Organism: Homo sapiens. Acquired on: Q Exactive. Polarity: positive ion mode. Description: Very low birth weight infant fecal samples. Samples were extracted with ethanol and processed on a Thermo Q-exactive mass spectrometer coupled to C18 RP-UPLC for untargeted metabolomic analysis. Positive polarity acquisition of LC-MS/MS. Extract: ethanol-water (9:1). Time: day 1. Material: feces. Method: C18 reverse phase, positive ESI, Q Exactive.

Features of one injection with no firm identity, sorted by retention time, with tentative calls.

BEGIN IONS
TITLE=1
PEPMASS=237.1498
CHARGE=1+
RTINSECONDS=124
87.0442 15 C4H7O2+
99.0441 20 C5H7O2+
109.0648 18 C7H9O+
133.1013 21 C10H13+
150.1277 15
177.0914 14 C11H13O2+ (C3H8O lost)
191.1431 24 C13H19O+ (CH2O2 lost)
218.1541 14
219.1014 45
237.1485 100 C14H21O3+ (precursor)
END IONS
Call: Ion formula C14H21O3+; adduct and structure open.

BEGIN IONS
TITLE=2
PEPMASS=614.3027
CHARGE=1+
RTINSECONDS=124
85.0286 18 C4H5O2+
121.0649 29 C8H9O+
167.0704 38 C9H11O3+
181.0497 55 C9H9O4+
211.1330 17 C12H19O3+
217.1227 65 C14H17O2+
235.1331 86 C14H19O3+
253.1435 100 C14H21O4+
271.1541 20 C14H23O5+
289.1644 29 C14H25O6+
END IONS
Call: [M+NH4]+ of C26H44O15; a weak lead is CC(CC=CCC(C)C(CC(=O)O)OC1OC(COC2OC(C)C(O)C(O)C2O)C(O)C(O)C1O)C(O)CC(=O)O or something close to it.
Structure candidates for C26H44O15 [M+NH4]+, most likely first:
- CC(CC=CCC(C)C(CC(=O)O)OC1OC(COC2OC(C)C(O)C(O)C2O)C(O)C(O)C1O)C(O)CC(=O)O, p=12%
- none of these, p=88%

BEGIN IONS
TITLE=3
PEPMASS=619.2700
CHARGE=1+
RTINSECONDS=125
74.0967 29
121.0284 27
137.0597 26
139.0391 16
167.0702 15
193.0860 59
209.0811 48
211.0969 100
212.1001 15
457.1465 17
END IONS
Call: Fragments with one fitting formula: 74.0967 C4H12N+.
